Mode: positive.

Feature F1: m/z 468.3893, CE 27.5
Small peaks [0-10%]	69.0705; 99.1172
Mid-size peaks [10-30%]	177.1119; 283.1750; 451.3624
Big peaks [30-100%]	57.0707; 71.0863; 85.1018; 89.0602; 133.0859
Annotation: Tentatively Hexaethylene glycol monododecyl ether, CCCCCCCCCCCCOCCOCCOCCOCCOCCOCCO or a related isomer (C24H50O7, [M+NH4]+). Likely class: Organooxygen compounds.
Candidates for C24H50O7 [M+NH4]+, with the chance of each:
57% Hexaethylene glycol monododecyl ether, CCCCCCCCCCCCOCCOCCOCCOCCOCCOCCO
43% not listed
Assigned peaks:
57.0707: C4H9+
69.0705: C5H9+
71.0863: C5H11+
85.1018: C6H13+
99.1172: C7H15+
283.1750: C12H27O7+
451.3624: C24H51O7+ (NH3 lost)

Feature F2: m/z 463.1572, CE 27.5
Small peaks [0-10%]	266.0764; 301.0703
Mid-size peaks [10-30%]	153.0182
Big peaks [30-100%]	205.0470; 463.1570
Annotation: Tentatively COc1cc(C(O)C(CO)Oc2c(OC)cc(C(O)C(O)CO)cc2OC)ccc1O (C21H28O10, [M+Na]+).
Candidates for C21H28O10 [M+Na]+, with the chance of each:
56% COc1cc(C(O)C(CO)Oc2c(OC)cc(C(O)C(O)CO)cc2OC)ccc1O
44% not listed
Assigned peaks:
153.0182: C7H5O4+
205.0470: C9H10NaO4+
266.0764: C11H15NaO6+•
463.1570: C21H28NaO10+ precursor

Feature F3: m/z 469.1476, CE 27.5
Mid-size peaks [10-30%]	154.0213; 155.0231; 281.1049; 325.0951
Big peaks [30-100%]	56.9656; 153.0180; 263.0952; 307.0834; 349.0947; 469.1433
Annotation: No confident match or formula.

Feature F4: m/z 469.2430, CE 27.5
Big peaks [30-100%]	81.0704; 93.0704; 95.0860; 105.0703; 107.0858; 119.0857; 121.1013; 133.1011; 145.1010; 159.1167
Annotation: Best ion formula, uncertain: C24H37O9+.
Assigned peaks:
81.0704: C6H9+
93.0704: C7H9+
95.0860: C7H11+
105.0703: C8H9+
107.0858: C8H11+
119.0857: C9H11+
121.1013: C9H13+
133.1011: C10H13+
145.1010: C11H13+
159.1167: C12H15+

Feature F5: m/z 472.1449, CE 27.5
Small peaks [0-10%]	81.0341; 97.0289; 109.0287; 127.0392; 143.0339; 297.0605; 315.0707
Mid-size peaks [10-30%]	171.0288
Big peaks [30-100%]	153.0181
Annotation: Ion C20H26NO12+, likely [M+NH4]+ of C20H22O12; structure open. Likely class: Organooxygen compounds.
Candidates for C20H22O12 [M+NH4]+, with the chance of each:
19% COc1cc(OC2OC(COC(=O)c3cc(O)c(O)c(O)c3)C(O)C(O)C2O)ccc1O
81% not listed
Assigned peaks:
81.0341: C5H5O+
97.0289: C5H5O2+
109.0287: C6H5O2+
127.0392: C6H7O3+
143.0339: C6H7O4+
153.0181: C7H5O4+
171.0288: C7H7O5+
297.0605: C13H13O8+
315.0707: C13H15O9+

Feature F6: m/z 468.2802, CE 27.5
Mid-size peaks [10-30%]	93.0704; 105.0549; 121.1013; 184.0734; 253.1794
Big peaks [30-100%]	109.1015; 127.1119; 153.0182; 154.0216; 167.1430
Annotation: By mass alone: 167.1430 C11H19O+, 127.1119 C8H15O+, 121.1013 C9H13+, 109.1015 C8H13+, 105.0549 C4H9O3+, 93.0704 C7H9+.

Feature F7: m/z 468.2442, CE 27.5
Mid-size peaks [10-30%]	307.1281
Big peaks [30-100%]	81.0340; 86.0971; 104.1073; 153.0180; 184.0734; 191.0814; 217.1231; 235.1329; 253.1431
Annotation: By mass alone: 104.1073 C5H14NO+, 86.0971 C5H12N+, 81.0340 C5H5O+. Commonly read as 104.1073 (choline), though other structures fit.

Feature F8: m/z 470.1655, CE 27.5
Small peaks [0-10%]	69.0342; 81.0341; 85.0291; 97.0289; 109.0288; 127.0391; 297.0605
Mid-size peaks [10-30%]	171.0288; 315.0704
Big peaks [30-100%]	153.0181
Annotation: Tentatively O=C(OCC1OC(Oc2ccc(CCO)cc2)C(O)C(O)C1O)c1cc(O)c(O)c(O)c1 or a related isomer (C21H24O11, [M+NH4]+).
Candidates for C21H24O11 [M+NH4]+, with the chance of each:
10% 6'-O-Galloylsalidroside, O=C(OCC1OC(OCCc2ccc(O)cc2)C(O)C(O)C1O)c1cc(O)c(O)c(O)c1
10% O=C(OCC1OC(Oc2ccc(CCO)cc2)C(O)C(O)C1O)c1cc(O)c(O)c(O)c1
80% not listed
Assigned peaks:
69.0342: C4H5O+
81.0341: C5H5O+
85.0291: C4H5O2+
97.0289: C5H5O2+
109.0288: C6H5O2+
127.0391: C6H7O3+
153.0181: C7H5O4+
171.0288: C7H7O5+
297.0605: C13H13O8+
315.0704: C13H15O9+

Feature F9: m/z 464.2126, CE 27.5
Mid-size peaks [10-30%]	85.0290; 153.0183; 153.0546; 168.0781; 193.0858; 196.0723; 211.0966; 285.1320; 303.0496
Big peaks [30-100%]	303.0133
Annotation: Ion C20H34NO11+, likely [M+NH4]+ of C20H30O11; structure open.
Candidates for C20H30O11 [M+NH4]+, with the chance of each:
14% OCC1OC(OCC2OC(OCCc3ccccc3)C(O)C(O)C2O)C(O)C(O)C1O
6% Cc1ccc(OC2OC(COC3OC(CO)C(O)C(O)C3O)C(O)C(O)C2O)cc1C
3% OCC1OC(OC2C(CO)OC(CCc3ccc(O)cc3)C(O)C2O)C(O)C(O)C1O
77% not listed
Assigned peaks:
85.0290: C4H5O2+
153.0183: C7H5O4+
153.0546: C8H9O3+
168.0781: C9H12O3+•
193.0858: C11H13O3+
196.0723: C10H12O4+•
211.0966: C11H15O4+

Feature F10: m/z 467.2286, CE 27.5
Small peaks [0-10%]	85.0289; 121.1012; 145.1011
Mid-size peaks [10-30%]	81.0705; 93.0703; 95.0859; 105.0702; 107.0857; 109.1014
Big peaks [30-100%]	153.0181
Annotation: By mass alone: 145.1011 C11H13+, 121.1012 C9H13+, 109.1014 C8H13+, 107.0857 C8H11+, 105.0702 C8H9+, 95.0859 C7H11+, 93.0703 C7H9+, 85.0289 C4H5O2+, 81.0705 C6H9+. Formula candidates: C24H35O9+ (score 0.44, explains 100%).

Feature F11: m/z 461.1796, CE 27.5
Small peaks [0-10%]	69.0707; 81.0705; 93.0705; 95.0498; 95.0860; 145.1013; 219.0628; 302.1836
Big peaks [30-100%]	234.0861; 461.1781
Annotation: By mass alone: 145.1013 C11H13+, 95.0860 C7H11+, 95.0498 C6H7O+, 93.0705 C7H9+, 81.0705 C6H9+.

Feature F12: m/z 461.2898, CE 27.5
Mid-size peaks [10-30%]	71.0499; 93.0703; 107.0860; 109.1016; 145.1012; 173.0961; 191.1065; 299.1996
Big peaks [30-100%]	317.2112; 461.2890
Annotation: Best ion formula, uncertain: C27H41O6+.
Candidates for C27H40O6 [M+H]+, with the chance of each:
18% CC(=O)OC(CC1C2(CCC3C4(C)CCCC(C)(C)C4CCC13C)CO2)C1=CC(=O)OC1O
11% petrosaspongiolide m, CC(=O)OC1OC(C2=CC(=O)OC2O)CC2C1CCC1C2(C)CCC2C(C)(C)CCCC21C
10% CC(=O)OC(CC=C1CCC2C(C)(CCC3C(C)(C)CCCC32C)OC1)C1=CC(=O)OC1O
61% not listed
Assigned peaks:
71.0499: C4H7O+
93.0703: C7H9+
107.0860: C8H11+
109.1016: C8H13+
145.1012: C11H13+
173.0961: C12H13O+
191.1065: C12H15O2+
317.2112: C20H29O3+
461.2890: C27H41O6+ precursor

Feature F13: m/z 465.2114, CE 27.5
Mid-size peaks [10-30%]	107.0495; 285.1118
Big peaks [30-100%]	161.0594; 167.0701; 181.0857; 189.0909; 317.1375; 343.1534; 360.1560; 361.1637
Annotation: Ion C24H33O9+, likely [M+H]+ of C24H32O9; structure open.
Assigned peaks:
107.0495: C7H7O+
161.0594: C10H9O2+
167.0701: C9H11O3+
181.0857: C10H13O3+
189.0909: C12H13O2+
285.1118: C17H17O4+
343.1534: C20H23O5+
360.1560: C20H24O6+•
361.1637: C20H25O6+

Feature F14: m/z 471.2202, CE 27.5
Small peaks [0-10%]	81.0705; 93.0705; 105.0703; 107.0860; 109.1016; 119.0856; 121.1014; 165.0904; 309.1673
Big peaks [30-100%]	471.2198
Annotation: Best ion formula, uncertain: C21H36NaO10+.
Assigned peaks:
81.0705: C6H9+
93.0705: C7H9+
105.0703: C8H9+
107.0860: C8H11+
109.1016: C8H13+
119.0856: C9H11+
121.1014: C9H13+
165.0904: C10H13O2+
309.1673: C15H26NaO5+
471.2198: C21H36NaO10+ precursor

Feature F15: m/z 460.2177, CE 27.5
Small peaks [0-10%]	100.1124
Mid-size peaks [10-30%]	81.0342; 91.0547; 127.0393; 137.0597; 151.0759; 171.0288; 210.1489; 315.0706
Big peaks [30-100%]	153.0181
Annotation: Best ion formula, uncertain: C21H34NO10+.
Assigned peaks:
81.0342: C5H5O+
91.0547: C7H7+
100.1124: C6H14N+
127.0393: C6H7O3+
137.0597: C8H9O2+
151.0759: C9H11O2+
153.0181: C7H5O4+
171.0288: C7H7O5+
210.1489: C12H20NO2+
315.0706: C13H15O9+

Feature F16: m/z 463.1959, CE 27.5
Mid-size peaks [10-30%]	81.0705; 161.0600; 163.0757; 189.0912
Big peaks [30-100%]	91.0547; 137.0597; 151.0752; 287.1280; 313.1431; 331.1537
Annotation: Best ion formula, uncertain: C24H31O9+.
Assigned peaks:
81.0705: C6H9+
91.0547: C7H7+
137.0597: C8H9O2+
151.0752: C9H11O2+
161.0600: C10H9O2+
163.0757: C10H11O2+
189.0912: C12H13O2+
287.1280: C17H19O4+
313.1431: C19H21O4+
331.1537: C19H23O5+

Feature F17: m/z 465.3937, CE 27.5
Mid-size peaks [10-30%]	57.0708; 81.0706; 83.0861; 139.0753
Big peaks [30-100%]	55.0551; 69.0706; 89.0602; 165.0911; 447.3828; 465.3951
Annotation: Ion C29H53O4+, likely [M+H]+ of C29H52O4; structure open.
Candidates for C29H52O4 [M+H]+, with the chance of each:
11% CC1=C(C)C(O)(C(C)O)C2(CCC(C)(CCCC(C)CCCC(C)CCCC(C)C)O2)C1=O (in silico)
89% not listed
Assigned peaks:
55.0551: C4H7+
57.0708: C4H9+
69.0706: C5H9+
81.0706: C6H9+
83.0861: C6H11+
139.0753: C8H11O2+
165.0911: C10H13O2+
447.3828: C29H51O3+ (H2O lost)
465.3951: C29H53O4+ precursor

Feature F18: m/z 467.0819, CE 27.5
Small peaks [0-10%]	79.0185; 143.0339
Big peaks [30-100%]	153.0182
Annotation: Tentatively O=C(OCC1OC(OC(=O)c2cc(O)c(O)c(O)c2)C(O)C(O)C1O)c1cc(O)c(O)c(O)c1 or a related isomer (C20H20O14, [M+H-H2O]+). Likely class: Benzene and substituted derivatives.
Candidates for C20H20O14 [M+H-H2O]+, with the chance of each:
10% Hamamelitannin, O=C(OCC1OC(O)C(O)(COC(=O)c2cc(O)c(O)c(O)c2)C1O)c1cc(O)c(O)c(O)c1
9% O=C(OCC1OC(O)C(OC(=O)c2cc(O)c(O)c(O)c2)C(O)C1O)c1cc(O)c(O)c(O)c1
8% O=C(OCC1OC(OC(=O)c2cc(O)c(O)c(O)c2)C(O)C(O)C1O)c1cc(O)c(O)c(O)c1
6% O=CC(O)C(O)C(OC(=O)c1cc(O)c(O)c(O)c1)C(O)COC(=O)c1cc(O)c(O)c(O)c1
4% O=C(OCC1OC(O)C(O)C(OC(=O)c2cc(O)c(O)c(O)c2)C1O)c1cc(O)c(O)c(O)c1
63% not listed
Assigned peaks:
79.0185: C5H3O+
143.0339: C6H7O4+
153.0182: C7H5O4+

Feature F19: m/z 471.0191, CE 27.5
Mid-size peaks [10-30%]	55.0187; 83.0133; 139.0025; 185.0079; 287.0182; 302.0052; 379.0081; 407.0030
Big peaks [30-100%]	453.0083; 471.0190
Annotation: Ion C21H11O13+, likely [M+H]+ of C21H10O13; structure open.
Candidates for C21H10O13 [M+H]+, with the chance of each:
10% Valoneic acid dilactone, O=C(O)c1cc(O)c(O)c(O)c1Oc1cc2c(=O)oc3c(O)c(O)cc4c(=O)oc(c1O)c2c34
90% not listed

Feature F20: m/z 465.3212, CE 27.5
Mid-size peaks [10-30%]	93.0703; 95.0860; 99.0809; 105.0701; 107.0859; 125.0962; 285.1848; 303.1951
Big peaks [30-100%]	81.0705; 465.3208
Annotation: Tentatively Ecdysone, CC(C(O)CCC(C)(C)O)C1CCC2(O)C3=CC(=O)C4CC(O)C(O)CC4(C)C3CCC12C or a related isomer (C27H44O6, [M+H]+). Likely class: Steroids and steroid derivatives.
Candidates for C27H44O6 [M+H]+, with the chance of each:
14% CC(C)(O)CCC(O)C(C)(O)C1CCC2C3=CC(=O)C4CC(O)C(O)CC4(C)C3CCC21C
5% Ecdysone, CC(C(O)CCC(C)(C)O)C1CCC2(O)C3=CC(=O)C4CC(O)C(O)CC4(C)C3CCC12C
3% 2-Deoxy-20-hydroxyecdysone, CC(C)(O)CCC(O)C(C)(O)C1CCC2(O)C3=CC(=O)C4CC(O)CCC4(C)C3CCC12C
78% not listed
Assigned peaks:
81.0705: C6H9+
93.0703: C7H9+
95.0860: C7H11+
99.0809: C6H11O+
105.0701: C8H9+
107.0859: C8H11+
125.0962: C8H13O+
303.1951: C19H27O3+
465.3208: C27H45O6+ precursor

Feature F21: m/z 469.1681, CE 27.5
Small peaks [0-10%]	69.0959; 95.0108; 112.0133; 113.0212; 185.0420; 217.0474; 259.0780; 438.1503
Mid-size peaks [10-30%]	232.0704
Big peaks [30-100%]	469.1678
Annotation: Tentatively COc1cc(C=CCO)cc(OC)c1OC(CO)COC1OC(CO)C(O)C(O)C1O or a related isomer (C20H30O11, [M+Na]+). Likely class: Organooxygen compounds.
Candidates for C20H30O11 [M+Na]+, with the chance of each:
64% COc1cc(C=CCO)cc(OC)c1OC(CO)COC1OC(CO)C(O)C(O)C1O
36% not listed
Assigned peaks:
95.0108: C3H4NaO2+
113.0212: C3H6NaO3+
185.0420: C6H10NaO5+
217.0474: C10H10NaO4+
232.0704: C11H13NaO4+•
438.1503: C19H27NaO10+•
469.1678: C20H30NaO11+ precursor

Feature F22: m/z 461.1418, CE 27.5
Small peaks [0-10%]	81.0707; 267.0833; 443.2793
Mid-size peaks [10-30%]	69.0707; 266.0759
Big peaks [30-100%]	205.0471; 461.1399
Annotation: Best ion formula, uncertain: C21H26NaO10+.
Assigned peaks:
69.0707: C5H9+
81.0707: C6H9+
205.0471: C9H10NaO4+
266.0759: C11H15NaO6+•
267.0833: C11H16NaO6+
461.1399: C21H26NaO10+ precursor

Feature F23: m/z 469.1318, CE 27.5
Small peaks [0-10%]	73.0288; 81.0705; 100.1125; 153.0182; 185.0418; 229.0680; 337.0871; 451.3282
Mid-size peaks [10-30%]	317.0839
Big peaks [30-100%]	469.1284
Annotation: By mass alone: 100.1125 C6H14N+, 81.0705 C6H9+, 73.0288 C3H5O2+.

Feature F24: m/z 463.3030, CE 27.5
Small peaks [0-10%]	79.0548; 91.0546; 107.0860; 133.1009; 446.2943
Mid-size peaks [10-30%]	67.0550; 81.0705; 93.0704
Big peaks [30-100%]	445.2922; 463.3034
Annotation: Ion C25H44NaO6+, likely [M+Na]+ of C25H44O6; structure open.
Assigned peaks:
67.0550: C5H7+
79.0548: C6H7+
81.0705: C6H9+
91.0546: C7H7+
93.0704: C7H9+
107.0860: C8H11+
133.1009: C10H13+
445.2922: C25H42NaO5+ (H2O lost)
463.3034: C25H44NaO6+ precursor

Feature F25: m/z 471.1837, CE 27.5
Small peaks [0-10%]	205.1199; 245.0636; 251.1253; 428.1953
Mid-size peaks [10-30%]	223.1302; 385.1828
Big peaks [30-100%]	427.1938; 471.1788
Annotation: Precursor loses CO2 to 427.1938, C3H2O3 to 385.1828.

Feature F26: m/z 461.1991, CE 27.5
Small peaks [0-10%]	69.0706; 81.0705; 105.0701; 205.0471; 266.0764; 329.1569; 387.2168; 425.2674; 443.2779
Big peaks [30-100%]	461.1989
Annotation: Precursor loses C5H8O4 to 329.1569. By mass alone: 105.0701 C8H9+, 81.0705 C6H9+, 69.0706 C5H9+.

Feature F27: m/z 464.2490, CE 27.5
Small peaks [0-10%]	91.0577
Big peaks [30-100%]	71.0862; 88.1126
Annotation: By mass alone: 88.1126 C5H14N+, 71.0862 C5H11+. Formula candidates: C21H38NO10+ (score 0.61, explains 60%).

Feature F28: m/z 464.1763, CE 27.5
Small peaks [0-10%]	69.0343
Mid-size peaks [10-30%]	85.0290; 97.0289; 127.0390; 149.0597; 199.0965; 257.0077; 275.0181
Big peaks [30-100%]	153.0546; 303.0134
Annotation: Ion C19H30NO12+, likely [M+NH4]+ of C19H26O12; structure open.

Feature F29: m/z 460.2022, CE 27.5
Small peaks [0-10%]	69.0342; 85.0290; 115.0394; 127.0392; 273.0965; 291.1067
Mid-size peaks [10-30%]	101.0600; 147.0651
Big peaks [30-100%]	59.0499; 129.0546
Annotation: Best ion formula, uncertain: C17H34NO13+.
Candidates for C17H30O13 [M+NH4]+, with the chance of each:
17% COCC1OC(OCC2OC(O)C(O)C2OC2OC(COC)C(O)C2O)C(O)C1O
9% CC1OC(OC2C(O)C(C)OC(O)C2OC2(CO)OCC(O)C2O)C(O)C(O)C1O
8% COC1C(CO)OC(OCC2OC(O)C(O)C2OC2OC(CO)C(OC)C2O)C1O
6% CC1OC(O)C(O)C(OC2OC(C)C(O)C(OC3OC(CO)C(O)C3O)C2O)C1O
5% COC1C(OCC2OC(O)C(O)C2OC2OC(CO)C(O)C2OC)OC(CO)C1O
55% not listed
Assigned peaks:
59.0499: C3H7O+
69.0342: C4H5O+
85.0290: C4H5O2+
101.0600: C5H9O2+
115.0394: C5H7O3+
127.0392: C6H7O3+
129.0546: C6H9O3+
147.0651: C6H11O4+

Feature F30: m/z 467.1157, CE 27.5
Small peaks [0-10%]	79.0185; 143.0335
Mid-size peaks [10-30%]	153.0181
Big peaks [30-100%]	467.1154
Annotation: By mass alone: 79.0185 C5H3O+. Formula candidates: C25H23O7S+ (score 0.50, explains 100%); C19H24NaO12+ (score 0.38, explains 100%).

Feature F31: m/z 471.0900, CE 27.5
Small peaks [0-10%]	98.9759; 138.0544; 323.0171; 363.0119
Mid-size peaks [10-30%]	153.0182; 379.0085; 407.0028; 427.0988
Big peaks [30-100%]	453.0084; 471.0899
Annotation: Best ion formula, uncertain: C21H20NaO11+.

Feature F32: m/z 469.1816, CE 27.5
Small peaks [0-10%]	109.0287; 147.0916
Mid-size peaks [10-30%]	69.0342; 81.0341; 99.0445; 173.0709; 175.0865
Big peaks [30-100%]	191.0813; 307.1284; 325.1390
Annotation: Best ion formula, uncertain: C21H29N2O10+.
Assigned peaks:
69.0342: C4H5O+
81.0341: C5H5O+
99.0445: C5H7O2+
109.0287: C6H5O2+
147.0916: C9H11N2+
173.0709: C10H9N2O+
175.0865: C10H11N2O+
191.0813: C10H11N2O2+
307.1284: C15H19N2O5+
325.1390: C15H21N2O6+

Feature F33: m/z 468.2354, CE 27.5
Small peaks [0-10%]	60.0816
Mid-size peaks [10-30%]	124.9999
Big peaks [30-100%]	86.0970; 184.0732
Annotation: Tentatively the lipid LPC 12:2;O2 (C20H38NO9P, [M+H]+).
Assigned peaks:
60.0816: C3H10N+
86.0970: C5H12N+
124.9999: C2H6O4P+
184.0732: C5H15NO4P+

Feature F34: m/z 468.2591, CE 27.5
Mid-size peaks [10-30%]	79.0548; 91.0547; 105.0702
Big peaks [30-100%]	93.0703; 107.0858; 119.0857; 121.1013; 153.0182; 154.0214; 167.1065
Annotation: Best ion formula, uncertain: C24H38NO8+.
Assigned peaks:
79.0548: C6H7+
91.0547: C7H7+
93.0703: C7H9+
105.0702: C8H9+
107.0858: C8H11+
119.0857: C9H11+
121.1013: C9H13+
153.0182: C7H5O4+
167.1065: C10H15O2+

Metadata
Organism listed for the study: Stachyurus yunnanensis
Acquired on: Q Exactive
Project: Reference metabolome of Stachyurus yunnanensis, several tissues, redundant spectra removed
